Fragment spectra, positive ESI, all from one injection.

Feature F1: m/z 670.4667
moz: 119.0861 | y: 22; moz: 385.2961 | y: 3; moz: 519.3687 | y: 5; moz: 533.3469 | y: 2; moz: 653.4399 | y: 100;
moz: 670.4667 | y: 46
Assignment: Likely formula C40H60O7 ([M+NH4]+, ion C40H64NO7+). Estimated probability 0.79. RT 5.3 min.
Assigned peaks: m/z 119.0861 C9H11+; m/z 519.3687 C31H51O6+; m/z 653.4399 C40H61O7+ (NH3 lost); m/z 670.4667 C40H64NO7+ (precursor)
Structure candidates for C40H60O7 [M+NH4]+, most likely first: 30% CCCCCCCCCCCCCCCCCC(=O)OCC(O)C1OC(c2ccc(C)cc2)OC2COC(c3ccc(C)cc3)OC21; 3% CCCCCCCCCCCCCCCCCC(=O)OCC(O)C1OC(c2ccc(C)c(C)c2)OC2COC(c3ccccc3)OC21 (in silico); 3% CCCCCCCCCCCCCCCC(=O)OCC(O)C1OC(c2ccc(CC)cc2)OC2COC(c3ccc(CC)cc3)OC21 (in silico); 64% something else

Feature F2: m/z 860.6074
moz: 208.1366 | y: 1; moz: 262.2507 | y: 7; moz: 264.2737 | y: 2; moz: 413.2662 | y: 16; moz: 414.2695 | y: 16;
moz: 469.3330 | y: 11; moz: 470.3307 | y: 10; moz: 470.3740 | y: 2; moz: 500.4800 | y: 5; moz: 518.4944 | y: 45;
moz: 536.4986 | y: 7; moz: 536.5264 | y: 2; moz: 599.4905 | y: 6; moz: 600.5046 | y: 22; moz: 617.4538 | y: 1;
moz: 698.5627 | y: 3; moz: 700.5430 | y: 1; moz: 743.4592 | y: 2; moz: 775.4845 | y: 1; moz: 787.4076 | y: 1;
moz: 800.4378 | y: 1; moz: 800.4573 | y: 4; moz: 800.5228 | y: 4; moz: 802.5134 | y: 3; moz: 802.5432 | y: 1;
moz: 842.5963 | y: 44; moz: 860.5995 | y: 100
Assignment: Losses from the precursor: H2O to 842.5963, C12H20O10 to 536.4986. RT 5.3 min.

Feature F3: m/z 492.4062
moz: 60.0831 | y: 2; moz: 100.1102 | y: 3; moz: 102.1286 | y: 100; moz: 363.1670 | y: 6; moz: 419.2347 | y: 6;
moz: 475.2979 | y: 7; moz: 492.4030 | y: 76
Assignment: By mass alone: 102.1286 C6H16N+. Candidate ion formulas, none certain: C30H54NO4+ 0.35. RT 5.4 min.

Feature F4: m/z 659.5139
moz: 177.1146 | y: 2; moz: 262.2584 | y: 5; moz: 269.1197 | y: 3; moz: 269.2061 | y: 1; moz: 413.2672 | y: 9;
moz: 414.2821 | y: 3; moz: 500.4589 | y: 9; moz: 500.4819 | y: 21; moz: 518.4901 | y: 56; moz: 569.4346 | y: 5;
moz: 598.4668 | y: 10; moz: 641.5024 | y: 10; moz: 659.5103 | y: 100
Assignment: A weak lead: PE-Cer 34:2;O2, C36H71N2O6P, [M+H]+. Estimated probability 0.50. RT 5.4 min.
Assigned peaks: m/z 500.4819 C34H62NO+; m/z 518.4901 C34H64NO2+; m/z 569.4346 C33H62O5P+ (C3H10N2O lost); m/z 641.5024 C36H70N2O5P+ (H2O lost); m/z 659.5103 C36H72N2O6P+ (precursor)

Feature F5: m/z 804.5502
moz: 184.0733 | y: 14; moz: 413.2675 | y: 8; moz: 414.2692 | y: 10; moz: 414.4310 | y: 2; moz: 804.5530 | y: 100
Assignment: Likely the lipid PC 38:7 (C46H78NO8P, [M+H]+). A better scan would help confirm this. Estimated probability 0.84. RT 5.4 min.
Assigned peaks: m/z 184.0733 C5H15NO4P+; m/z 414.4310 C26H56NO2+; m/z 804.5530 C46H79NO8P+ (precursor)

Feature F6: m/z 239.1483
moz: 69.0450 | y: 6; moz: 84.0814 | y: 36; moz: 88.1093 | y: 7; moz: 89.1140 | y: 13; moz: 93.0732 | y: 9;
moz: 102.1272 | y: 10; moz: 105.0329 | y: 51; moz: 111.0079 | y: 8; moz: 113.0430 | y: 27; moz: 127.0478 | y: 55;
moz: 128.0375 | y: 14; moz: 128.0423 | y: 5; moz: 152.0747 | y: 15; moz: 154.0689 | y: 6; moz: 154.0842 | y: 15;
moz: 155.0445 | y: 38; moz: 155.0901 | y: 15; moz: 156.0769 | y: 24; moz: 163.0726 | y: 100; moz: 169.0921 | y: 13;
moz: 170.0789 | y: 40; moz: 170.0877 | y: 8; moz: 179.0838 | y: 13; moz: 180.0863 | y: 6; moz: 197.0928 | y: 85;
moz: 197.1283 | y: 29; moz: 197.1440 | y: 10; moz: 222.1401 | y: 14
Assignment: By mass alone: 102.1272 C6H16N+, 84.0814 C5H10N+, 69.0450 C3H5N2+. Possible markers: 84.0814 (lysine or pipecolate immonium). RT 5.4 min.

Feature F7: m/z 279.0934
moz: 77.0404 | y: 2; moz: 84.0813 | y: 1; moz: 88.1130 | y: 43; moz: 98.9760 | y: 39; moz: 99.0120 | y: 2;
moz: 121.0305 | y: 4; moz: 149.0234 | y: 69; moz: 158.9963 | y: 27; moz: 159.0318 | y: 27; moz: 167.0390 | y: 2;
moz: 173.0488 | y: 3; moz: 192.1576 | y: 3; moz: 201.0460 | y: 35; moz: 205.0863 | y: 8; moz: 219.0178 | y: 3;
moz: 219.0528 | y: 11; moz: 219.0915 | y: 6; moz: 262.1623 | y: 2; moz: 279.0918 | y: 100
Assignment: Composition C18H16OP+; not identified further. Some main peaks are unassigned, so the spectrum may be mixed. RT 5.4 min.

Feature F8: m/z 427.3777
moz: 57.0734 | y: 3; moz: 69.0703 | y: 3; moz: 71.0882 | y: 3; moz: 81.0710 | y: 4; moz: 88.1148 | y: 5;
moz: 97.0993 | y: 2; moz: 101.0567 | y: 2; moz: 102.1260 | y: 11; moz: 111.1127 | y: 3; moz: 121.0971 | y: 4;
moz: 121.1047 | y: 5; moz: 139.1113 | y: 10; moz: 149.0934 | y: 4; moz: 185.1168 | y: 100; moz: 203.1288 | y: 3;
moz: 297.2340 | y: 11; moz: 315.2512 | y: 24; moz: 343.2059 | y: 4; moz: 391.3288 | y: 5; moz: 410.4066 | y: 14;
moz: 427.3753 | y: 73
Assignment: Likely formula C26H50O4 ([M+H]+, ion C26H51O4+). A better scan would help confirm this. Estimated probability 0.92. RT 5.4 min.
Assigned peaks: m/z 139.1113 C9H15O+; m/z 185.1168 C10H17O3+; m/z 315.2512 C18H35O4+; m/z 427.3753 C26H51O4+ (precursor)
Structure candidates for C26H50O4 [M+H]+, most likely first: 6% bis (2ethylhexyl) sebacate, CCCCC(CC)COC(=O)CCCCCCCCC(=O)OCC(CC)CCCC; 5% Dioctyl sebacate, CCCCCCCCOC(=O)CCCCCCCCC(=O)OCCCCCCCC; 89% something else

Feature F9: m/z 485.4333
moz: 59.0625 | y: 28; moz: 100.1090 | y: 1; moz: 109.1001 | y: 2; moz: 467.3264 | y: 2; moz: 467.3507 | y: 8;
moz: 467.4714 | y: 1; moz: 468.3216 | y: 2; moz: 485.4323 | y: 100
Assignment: Tentative composition C28H57N2O4+. Another ion of the same compound would help confirm this. RT 5.5 min.

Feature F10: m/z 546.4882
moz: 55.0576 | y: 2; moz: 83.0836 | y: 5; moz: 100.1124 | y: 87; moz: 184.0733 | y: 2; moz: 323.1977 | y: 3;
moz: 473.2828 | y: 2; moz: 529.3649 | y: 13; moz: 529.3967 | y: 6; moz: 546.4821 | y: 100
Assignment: By mass alone: 100.1124 C6H14N+. Candidate ion formulas, none certain: C35H64NO3+ 0.22. RT 5.5 min.

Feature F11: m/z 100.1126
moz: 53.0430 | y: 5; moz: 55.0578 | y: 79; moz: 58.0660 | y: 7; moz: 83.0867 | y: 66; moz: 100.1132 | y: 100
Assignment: Composition C6H14N+; not identified further. RT 5.5 min.

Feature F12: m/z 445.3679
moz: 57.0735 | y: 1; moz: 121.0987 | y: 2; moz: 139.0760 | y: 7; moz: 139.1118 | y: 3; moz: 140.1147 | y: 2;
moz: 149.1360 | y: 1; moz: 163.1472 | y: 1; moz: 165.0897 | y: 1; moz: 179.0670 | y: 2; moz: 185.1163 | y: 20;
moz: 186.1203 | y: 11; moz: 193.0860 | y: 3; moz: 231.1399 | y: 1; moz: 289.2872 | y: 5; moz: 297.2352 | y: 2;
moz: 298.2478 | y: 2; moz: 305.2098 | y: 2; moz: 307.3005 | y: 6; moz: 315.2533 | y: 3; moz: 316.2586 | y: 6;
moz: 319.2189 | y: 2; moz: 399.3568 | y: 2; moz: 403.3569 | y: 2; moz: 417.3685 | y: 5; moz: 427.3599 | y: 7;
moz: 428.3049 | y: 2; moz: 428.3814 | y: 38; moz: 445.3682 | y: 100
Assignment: Composition C29H49O3+; not identified further. A better scan would help confirm this. RT 5.5 min.

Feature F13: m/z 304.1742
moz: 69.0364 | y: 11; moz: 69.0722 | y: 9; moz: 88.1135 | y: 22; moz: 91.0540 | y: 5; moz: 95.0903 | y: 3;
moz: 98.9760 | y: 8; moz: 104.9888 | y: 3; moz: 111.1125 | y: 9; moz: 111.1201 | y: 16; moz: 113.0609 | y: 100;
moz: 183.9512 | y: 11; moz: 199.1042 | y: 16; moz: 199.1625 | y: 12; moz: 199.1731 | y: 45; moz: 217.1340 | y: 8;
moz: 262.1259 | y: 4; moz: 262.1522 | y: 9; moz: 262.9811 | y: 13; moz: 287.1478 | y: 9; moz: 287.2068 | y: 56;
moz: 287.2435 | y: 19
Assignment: By mass alone: 91.0540 C7H7+. RT 5.6 min.

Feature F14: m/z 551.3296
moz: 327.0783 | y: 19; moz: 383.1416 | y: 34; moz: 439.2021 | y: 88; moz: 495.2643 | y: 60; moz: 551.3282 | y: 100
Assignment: [M+H]+ of C34H47O4P; best candidate, uncertain: bis(2,4-ditert-butylphenyl) phenyl phosphate, CC(C)(C)c1ccc(OP(=O)(Oc2ccccc2)Oc2ccc(C(C)(C)C)cc2C(C)(C)C)c(C(C)(C)C)c1. Estimated probability 0.55. RT 5.6 min.
Assigned peaks: m/z 327.0783 C18H16O4P+; m/z 383.1416 C22H24O4P+; m/z 439.2021 C26H32O4P+; m/z 495.2643 C30H40O4P+ (C4H8 lost); m/z 551.3282 C34H48O4P+ (precursor)
Structure candidates for C34H47O4P [M+H]+, most likely first: 55% bis(2,4-ditert-butylphenyl) phenyl phosphate, CC(C)(C)c1ccc(OP(=O)(Oc2ccccc2)Oc2ccc(C(C)(C)C)cc2C(C)(C)C)c(C(C)(C)C)c1; 45% something else

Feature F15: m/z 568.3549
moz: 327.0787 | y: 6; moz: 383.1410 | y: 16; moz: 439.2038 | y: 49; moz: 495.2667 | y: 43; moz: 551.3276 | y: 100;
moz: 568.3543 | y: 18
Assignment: Likely formula C34H47O4P ([M+NH4]+, ion C34H51NO4P+). Estimated probability 0.90. RT 5.6 min.
Assigned peaks: m/z 327.0787 C18H16O4P+; m/z 383.1410 C22H24O4P+; m/z 439.2038 C26H32O4P+; m/z 495.2667 C30H40O4P+ (C4H11N lost); m/z 551.3276 C34H48O4P+ (NH3 lost); m/z 568.3543 C34H51NO4P+ (precursor)
Structure candidates for C34H47O4P [M+NH4]+, most likely first: 22% bis(2,4-ditert-butylphenyl) phenyl phosphate, CC(C)(C)c1ccc(OP(=O)(Oc2ccccc2)Oc2ccc(C(C)(C)C)cc2C(C)(C)C)c(C(C)(C)C)c1; 12% CC(C)(C)c1ccc(OP(=O)(Oc2ccc(C(C)(C)C)cc2)Oc2ccc(C(C)(C)C)cc2C(C)(C)C)cc1 (in silico); 66% something else

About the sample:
Organism: Homo sapiens
Clinical group: healthy control
Method: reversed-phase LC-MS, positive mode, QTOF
Treatment: rest
Material: plasma
Data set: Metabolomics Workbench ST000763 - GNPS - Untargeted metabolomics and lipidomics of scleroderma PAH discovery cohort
